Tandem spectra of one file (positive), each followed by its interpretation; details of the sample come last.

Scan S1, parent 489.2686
"233.127","100" [C13H17N2O2+]
"211.144","73" [C11H19N2O2+]
"136.075","65" [C8H10NO+]
"261.121","63" [C14H17N2O3+]
"183.149","56" [C10H19N2O+]
"229.154","48" [C11H21N2O3+]
"279.133","33" [C14H19N2O4+]
"116.070","23" [C5H10NO2+]
"489.273","21" [C25H37N4O6+ precursor]
"376.186","19"
ID: Tentatively CC(C)CC(N)C(=O)N1CCCC1C(=O)NC(Cc1ccc(O)cc1)C(=O)N1CCCC1C(=O)O or a related isomer (C25H36N4O6, [M+H]+). Class: Polypeptides. RT 215 s.
Ranked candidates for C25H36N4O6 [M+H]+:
  CC(C)CC(N)C(=O)N1CCCC1C(=O)NC(Cc1ccc(O)cc1)C(=O)N1CCCC1C(=O)O (34%)
  CCC(C)C(N)C(=O)N1CCCC1C(=O)NC(Cc1ccc(O)cc1)C(=O)N1CCCC1C(=O)O (in silico) (6%)
  something else (60%)

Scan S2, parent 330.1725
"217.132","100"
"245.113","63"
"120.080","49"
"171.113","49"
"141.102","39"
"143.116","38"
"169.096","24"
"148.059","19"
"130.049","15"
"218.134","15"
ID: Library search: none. No formula scored well. Low-mass fragments fit 120.080 C8H10N+. Often a marker: 120.080 (phenylalanine immonium); isomers are possible. RT 221 s.

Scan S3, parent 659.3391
"245.113","100"
"217.133","22" [C13H17N2O+]
"489.235","16"
"246.116","11"
"268.165","9" [C13H22N3O3+]
"392.181","6"
"490.239","4"
ID: Likely CC(NC(=O)C(N)C(C)C)C(=O)N1CCCC1C(=O)NC(Cc1ccccc1)C(=O)N1CCCC1C(=O)NC(CCC(=O)O)C(=O)O or a close isomer (C32H46N6O9, [M+H]+). RT 222 s.
Ranked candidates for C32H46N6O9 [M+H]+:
  CC(NC(=O)C(N)C(C)C)C(=O)N1CCCC1C(=O)NC(Cc1ccccc1)C(=O)N1CCCC1C(=O)NC(CCC(=O)O)C(=O)O (80%)
  something else (20%)

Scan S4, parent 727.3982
"514.287","100"
"284.123","88"
"286.174","44"
"397.208","43"
"497.267","41"
"515.289","34"
"212.104","26"
"245.126","24"
"369.209","16"
"358.211","14" [C20H28N3O3+]
ID: Tentative composition C32H55N8O11+. This scan alone may not settle the call. RT 224 s.

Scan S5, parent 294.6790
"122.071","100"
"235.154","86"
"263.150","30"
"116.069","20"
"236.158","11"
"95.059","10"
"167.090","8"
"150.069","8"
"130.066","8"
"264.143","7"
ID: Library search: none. No formula scored well. RT 226 s.

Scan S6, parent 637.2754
"229.153","100" [C11H21N2O3+]
"314.169","15"
"230.157","11"
"261.089","7"
"219.078","6"
"217.119","6" [C9H17N2O4+]
"326.206","5" [C16H28N3O4+]
"171.076","5" [C7H11N2O3+]
"213.085","4" [C9H13N2O4+]
ID: Tentative composition C26H45N4O12S+. RT 227 s.

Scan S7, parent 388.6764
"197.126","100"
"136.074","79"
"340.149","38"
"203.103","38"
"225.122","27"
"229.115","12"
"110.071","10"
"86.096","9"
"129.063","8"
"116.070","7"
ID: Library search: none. No formula scored well. Low-mass fragments fit 116.070 C5H10NO2+, 86.096 C5H12N+. RT 228 s.

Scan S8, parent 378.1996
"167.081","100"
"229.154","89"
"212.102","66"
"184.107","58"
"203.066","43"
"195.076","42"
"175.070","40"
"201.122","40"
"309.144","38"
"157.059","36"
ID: Reads as magnesium adduct ion (MgC18H30N2O5+). RT 229 s.

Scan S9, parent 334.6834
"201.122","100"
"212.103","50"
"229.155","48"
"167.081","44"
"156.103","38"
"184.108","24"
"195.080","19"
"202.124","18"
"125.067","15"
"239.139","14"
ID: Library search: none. No formula scored well. RT 234 s.

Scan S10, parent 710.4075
"215.138","100" [C10H19N2O3+]
"710.405","82" [C33H56N7O10+ precursor]
"272.159","60"
"280.163","42" [C14H22N3O3+]
"326.169","34"
"385.244","34"
"478.265","32"
"439.254","29"
"496.273","29"
"393.247","27"
ID: Tentatively CC(C)CC(NC(=O)C(NC(=O)C1CCCN1C(=O)C(N)CCC(=O)O)C(C)C)C(=O)NCC(=O)N1CCCC1C(=O)NC(C(=O)O)C(C)C or a related isomer (C33H55N7O10, [M+H]+). Class: Polypeptides. RT 235 s.
Ranked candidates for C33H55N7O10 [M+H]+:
  CC(C)CC(NC(=O)C(NC(=O)C1CCCN1C(=O)C(N)CCC(=O)O)C(C)C)C(=O)NCC(=O)N1CCCC1C(=O)NC(C(=O)O)C(C)C (66%)
  something else (34%)

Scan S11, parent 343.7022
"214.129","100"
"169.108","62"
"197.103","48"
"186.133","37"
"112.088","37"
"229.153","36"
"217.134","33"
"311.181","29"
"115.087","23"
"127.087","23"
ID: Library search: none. No formula scored well. Low-mass fragments fit 127.087 C6H11N2O+, 115.087 C5H11N2O+. RT 235 s.

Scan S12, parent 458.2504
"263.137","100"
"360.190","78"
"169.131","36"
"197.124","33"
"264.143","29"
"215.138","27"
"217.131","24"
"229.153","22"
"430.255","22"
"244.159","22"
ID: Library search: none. No formula scored well. Neutral losses: CO to 430.255. RT 237 s.

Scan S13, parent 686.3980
"686.398","100" [C33H52N9O7+ precursor]
"229.154","12" [C11H21N2O3+]
"669.373","11" [C33H49N8O7+ (loss of NH3)]
"573.316","8"
"197.103","6" [C8H13N4O2+]
"413.230","5"
"670.375","4"
"157.107","4" [C6H13N4O+]
"169.107","4" [C7H13N4O+]
"155.082","3" [C7H11N2O2+]
ID: Tentatively CCC(C)C(NC(=O)C1CCCN1C(=O)C(Cc1ccccc1)NC(=O)C1CCCN1C(=O)CNC(=O)C(N)CCCNC(=N)N)C(=O)O or a related isomer (C33H51N9O7, [M+H]+). Class: Polypeptides. RT 238 s.
Ranked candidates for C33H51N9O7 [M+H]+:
  CCC(C)C(NC(=O)C1CCCN1C(=O)C(Cc1ccccc1)NC(=O)C1CCCN1C(=O)CNC(=O)C(N)CCCNC(=N)N)C(=O)O (62%)
  CC(C)CC(NC(=O)C1CCCN1C(=O)C(Cc1ccccc1)NC(=O)C1CCCN1C(=O)CNC(=O)C(N)CCCNC(=N)N)C(=O)O (in silico) (3%)
  something else (35%)

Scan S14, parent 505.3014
"229.153","100" [C11H21N2O3+]
"136.074","27" [C8H10NO+]
"249.158","12" [C14H21N2O2+]
"230.156","11"
"183.148","5" [C10H19N2O+]
ID: Tentatively CCC(C)C(NC(=O)C1CCCN1C(=O)C(NC(=O)C(N)Cc1ccc(O)cc1)C(C)CC)C(=O)O or a related isomer (C26H40N4O6, [M+H]+). Class: Polypeptides. RT 238 s.
Ranked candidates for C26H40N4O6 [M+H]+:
  CCC(C)C(NC(=O)C1CCCN1C(=O)C(NC(=O)C(N)Cc1ccc(O)cc1)C(C)CC)C(=O)O (38%)
  CCC(C)C(NC(=O)C1CCCN1C(=O)C(CC(C)C)NC(=O)C(N)Cc1ccc(O)cc1)C(=O)O (in silico) (3%)
  CCC(C)C(NC(=O)C(N)Cc1ccc(O)cc1)C(=O)N1CCCC1C(=O)NC(CC(C)C)C(=O)O (in silico) (3%)
  something else (56%)

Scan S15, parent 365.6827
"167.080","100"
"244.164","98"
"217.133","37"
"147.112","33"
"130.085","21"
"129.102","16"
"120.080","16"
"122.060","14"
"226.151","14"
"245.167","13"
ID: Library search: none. No formula scored well. Low-mass fragments fit 122.060 C7H8NO+, 120.080 C8H10N+. Often a marker: 120.080 (phenylalanine immonium); isomers are possible. RT 242 s.

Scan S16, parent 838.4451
"838.443","100" [C41H60N9O10+ precursor]
"594.324","95"
"365.217","62"
"337.223","50"
"595.328","30"
"230.113","27"
"609.337","25"
"245.127","12" [C14H17N2O2+]
"366.221","12"
"338.225","12"
ID: Tentatively CCC(C)C(NC(=O)C1CCCN1C(=O)CNC(=O)C1CCCN1C(=O)C(Cc1ccccc1)NC(=O)C1CCCN1)C(=O)N1CCCC1C(=O)NC(CC(N)=O)C(=O)O or a related isomer (C41H59N9O10, [M+H]+). Class: Peptidomimetics. RT 243 s.
Ranked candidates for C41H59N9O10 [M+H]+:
  CCC(C)C(NC(=O)C1CCCN1C(=O)CNC(=O)C1CCCN1C(=O)C(Cc1ccccc1)NC(=O)C1CCCN1)C(=O)N1CCCC1C(=O)NC(CC(N)=O)C(=O)O (52%)
  CC(C)CC(NC(=O)C1CCCN1C(=O)CNC(=O)C1CCCN1C(=O)C(Cc1ccccc1)NC(=O)C1CCCN1)C(=O)N1CCCC1C(=O)NC(CC(N)=O)C(=O)O (in silico) (5%)
  something else (43%)

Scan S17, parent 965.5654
"965.568","100" [C45H77N10O13+ precursor]
"751.434","32"
"752.434","14"
"852.491","13"
"211.142","12" [C11H19N2O2+]
"650.383","9"
"733.425","9"
"183.149","7" [C10H19N2O+]
"638.353","7"
"853.477","7"
ID: Ion C45H77N10O13+, likely [M+H]+ of C45H76N10O13; structure open. Class: Polypeptides. RT 247 s.
Ranked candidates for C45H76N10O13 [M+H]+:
  CCC(C)C(N)C(=O)N1CCCC1C(=O)N1CCCC1C(=O)NC(CC(C)C)C(=O)NC(C(=O)NC(CCC(N)=O)C(=O)NC(C(=O)N1CCCC1C(=O)NC(C(=O)O)C(C)C)C(C)O)C(C)O (51%)
  something else (49%)

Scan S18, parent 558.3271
"360.189","100" [C19H26N3O4+]
"263.138","97" [C14H19N2O3+]
"361.193","21"
"264.141","15"
"171.148","8" [C9H19N2O+]
"195.111","6" [C10H15N2O2+]
"199.143","5" [C10H19N2O2+]
ID: Likely CC(C)C(N)C(=O)NC(C(=O)N1CCCC1C(=O)N1CCCC1C(=O)NC(Cc1ccccc1)C(=O)O)C(C)C or a close isomer (C29H43N5O6, [M+H]+). Class: Polypeptides. RT 248 s.
Ranked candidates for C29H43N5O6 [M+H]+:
  CC(C)C(N)C(=O)NC(C(=O)N1CCCC1C(=O)N1CCCC1C(=O)NC(Cc1ccccc1)C(=O)O)C(C)C (79%)
  something else (21%)

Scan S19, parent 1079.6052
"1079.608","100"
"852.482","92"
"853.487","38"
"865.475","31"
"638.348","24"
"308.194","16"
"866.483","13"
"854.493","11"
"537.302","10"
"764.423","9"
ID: Tentatively CCC(C)C(NC(=O)C(N)CC(N)=O)C(=O)N1CCCC1C(=O)N1CCCC1C(=O)NC(CC(C)C)C(=O)NC(C(=O)NC(CCC(N)=O)C(=O)NC(C(=O)N1CCCC1C(=O)NC(C(=O)O)C(C)C)C(C)O)C(C)O or a related isomer (C49H82N12O15, [M+H]+). Class: Polypeptides. RT 248 s.
Ranked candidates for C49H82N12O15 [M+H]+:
  CCC(C)C(NC(=O)C(N)CC(N)=O)C(=O)N1CCCC1C(=O)N1CCCC1C(=O)NC(CC(C)C)C(=O)NC(C(=O)NC(CCC(N)=O)C(=O)NC(C(=O)N1CCCC1C(=O)NC(C(=O)O)C(C)C)C(C)O)C(C)O (34%)
  CC(C)CC(NC(=O)C1CCCN1C(=O)C1CCCN1C(=O)C(CC(C)C)NC(=O)C(N)CC(N)=O)C(=O)NC(C(=O)NC(CCC(N)=O)C(=O)NC(C(=O)N1CCCC1C(=O)NC(C(=O)O)C(C)C)C(C)O)C(C)O (in silico) (3%)
  something else (63%)

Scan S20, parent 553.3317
"326.206","100" [C16H28N3O4+]
"229.153","78" [C11H21N2O3+]
"200.138","33" [C9H18N3O2+]
"327.207","17"
"230.157","10"
"228.133","8" [C10H18N3O3+]
"183.111","6" [C9H15N2O2+]
"155.116","5"
ID: Tentatively CCC(C)C(NC(=O)C(N)CC(N)=O)C(=O)N1CCCC1C(=O)N1CCCC1C(=O)NC(CC(C)C)C(=O)O or a related isomer (C26H44N6O7, [M+H]+). Class: Polypeptides. RT 248 s.
Ranked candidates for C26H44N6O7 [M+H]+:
  CCC(C)C(NC(=O)C(N)CC(N)=O)C(=O)N1CCCC1C(=O)N1CCCC1C(=O)NC(CC(C)C)C(=O)O (30%)
  CCC(C)C(NC(=O)C1CCCN1C(=O)C1CCCN1C(=O)C(NC(=O)C(N)CC(N)=O)C(C)CC)C(=O)O (in silico) (10%)
  something else (60%)

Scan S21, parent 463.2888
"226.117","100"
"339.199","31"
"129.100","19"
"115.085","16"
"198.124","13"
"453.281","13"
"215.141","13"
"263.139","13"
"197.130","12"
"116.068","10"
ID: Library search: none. No formula scored well. Low-mass fragments fit 115.085 C5H11N2O+. RT 250 s.

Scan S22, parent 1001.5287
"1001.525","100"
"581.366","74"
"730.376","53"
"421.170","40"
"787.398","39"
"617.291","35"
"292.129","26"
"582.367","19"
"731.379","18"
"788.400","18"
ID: Ion C47H73N10O14+, likely [M+H]+ of C47H72N10O14; structure open. Class: Carboxylic acids and derivatives. RT 253 s.
Ranked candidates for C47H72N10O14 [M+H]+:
  CC(C)CC(NC(=O)C(NC(=O)C1CCCN1C(=O)C(CCC(=O)O)NC(=O)C(CCC(N)=O)NC(=O)C(N)Cc1ccc(O)cc1)C(C)C)C(=O)NCC(=O)N1CCCC1C(=O)NC(C(=O)O)C(C)C (43%)
  something else (57%)

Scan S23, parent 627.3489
"383.228","100"
"229.154","94" [C11H21N2O3+]
"286.176","40" [C13H24N3O4+]
"155.081","23" [C7H11N2O2+]
"384.231","22"
"627.348","21" [C32H47N6O7+ precursor]
"217.133","19" [C13H17N2O+]
"245.127","18" [C14H17N2O2+]
"230.157","11"
"530.297","9" [C27H40N5O6+ (loss of C5H7NO)]
ID: Likely Isoleucine, L-prolyl-phenylalanyl-prolylglycyl-prolyl-, CCC(C)C(NC(=O)C1CCCN1C(=O)CNC(=O)C1CCCN1C(=O)C(Cc1ccccc1)NC(=O)C1CCCN1)C(=O)O or a close isomer (C32H46N6O7, [M+H]+). Class: Polypeptides. RT 254 s.
Ranked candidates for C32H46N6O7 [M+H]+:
  Isoleucine, L-prolyl-phenylalanyl-prolylglycyl-prolyl-, CCC(C)C(NC(=O)C1CCCN1C(=O)CNC(=O)C1CCCN1C(=O)C(Cc1ccccc1)NC(=O)C1CCCN1)C(=O)O (71%)
  CC(C)CC(NC(=O)C1CCCN1C(=O)CNC(=O)C1CCCN1C(=O)C(Cc1ccccc1)NC(=O)C1CCCN1)C(=O)O (in silico) (3%)
  something else (26%)

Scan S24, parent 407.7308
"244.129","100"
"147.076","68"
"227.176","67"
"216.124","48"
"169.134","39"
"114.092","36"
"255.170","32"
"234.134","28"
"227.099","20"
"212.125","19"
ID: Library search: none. No formula scored well. Low-mass fragments fit 169.134 C9H17N2O+. RT 255 s.

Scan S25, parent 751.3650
"489.234","100"
"751.366","84" [C38H51N6O10+ precursor]
"263.139","80" [C14H19N2O3+]
"326.169","51" [C15H24N3O5+]
"261.124","47" [C14H17N2O3+]
"360.191","28"
"166.087","23"
"490.237","23"
"233.128","23" [C13H17N2O2+]
"197.127","22" [C10H17N2O2+]
ID: Likely CC(C)C(NC(=O)C1CCCN1C(=O)C(N)Cc1ccc(O)cc1)C(=O)NC(CCC(=O)O)C(=O)N1CCCC1C(=O)NC(Cc1ccccc1)C(=O)O or a close isomer (C38H50N6O10, [M+H]+). Class: Carboxylic acids and derivatives. RT 256 s.
Ranked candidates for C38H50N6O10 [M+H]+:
  CC(C)C(NC(=O)C1CCCN1C(=O)C(N)Cc1ccc(O)cc1)C(=O)NC(CCC(=O)O)C(=O)N1CCCC1C(=O)NC(Cc1ccccc1)C(=O)O (77%)
  something else (23%)

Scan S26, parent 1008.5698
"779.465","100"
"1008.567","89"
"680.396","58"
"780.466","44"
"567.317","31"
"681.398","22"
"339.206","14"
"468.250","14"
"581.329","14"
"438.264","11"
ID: Tentatively CCC(C)C(NC(=O)C(CCC(=O)O)NC(=O)C(CC(C)C)NC(=O)C(CCC(N)=O)NC(=O)C1CCCN1C(=O)C(N)C(C)C)C(=O)NC(C(=O)N1CCCC1C(=O)NC(CC(N)=O)C(=O)O)C(C)C or a related isomer (C46H77N11O14, [M+H]+). RT 256 s.
Ranked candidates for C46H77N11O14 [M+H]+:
  CCC(C)C(NC(=O)C(CCC(=O)O)NC(=O)C(CC(C)C)NC(=O)C(CCC(N)=O)NC(=O)C1CCCN1C(=O)C(N)C(C)C)C(=O)NC(C(=O)N1CCCC1C(=O)NC(CC(N)=O)C(=O)O)C(C)C (63%)
  something else (37%)

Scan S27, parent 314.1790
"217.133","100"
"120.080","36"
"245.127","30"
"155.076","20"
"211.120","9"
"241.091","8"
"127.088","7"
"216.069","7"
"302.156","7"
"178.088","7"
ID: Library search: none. No formula scored well. Low-mass fragments fit 120.080 C8H10N+. Often a marker: 120.080 (phenylalanine immonium); isomers are possible. RT 258 s.

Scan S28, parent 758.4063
"344.180","100"
"588.302","34"
"227.102","30"
"217.133","19" [C13H17N2O+]
"345.184","18"
"245.127","13" [C14H17N2O2+]
"589.305","13"
"758.408","12" [C37H56N7O10+ precursor]
"268.165","10" [C13H22N3O3+]
"199.107","8" [C9H15N2O3+]
ID: Ion C37H56N7O10+, likely [M+H]+ of C37H55N7O10; structure open. Class: Carboxylic acids and derivatives. RT 259 s.
Ranked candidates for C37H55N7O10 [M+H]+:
  CC(NC(=O)C(N)C(C)C)C(=O)N1CCCC1C(=O)NC(Cc1ccccc1)C(=O)N1CCCC1C(=O)NC(CCC(=O)O)C(=O)NC(C(=O)O)C(C)C (in silico) (22%)
  something else (78%)

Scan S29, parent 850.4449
"850.445","100" [C42H60N9O10+ precursor]
"257.129","71"
"621.339","59"
"230.112","35"
"593.341","30"
"411.205","26"
"229.133","25" [C14H17N2O+]
"622.340","24"
"201.137","20" [C13H17N2+]
"349.223","16"
ID: Tentative composition C42H60N9O10+. RT 259 s.

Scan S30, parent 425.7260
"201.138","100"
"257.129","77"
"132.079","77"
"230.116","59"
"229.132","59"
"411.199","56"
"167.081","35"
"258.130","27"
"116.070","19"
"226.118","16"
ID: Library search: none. No formula scored well. Low-mass fragments fit 116.070 C5H10NO2+. RT 260 s.

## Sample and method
Species: Staphylococcus aureus
Instrument: impact
Method: positive polarity, MS2
Strain: LAC
Time: 0.5 h
Medium: RPMI + 10% LB
Dataset: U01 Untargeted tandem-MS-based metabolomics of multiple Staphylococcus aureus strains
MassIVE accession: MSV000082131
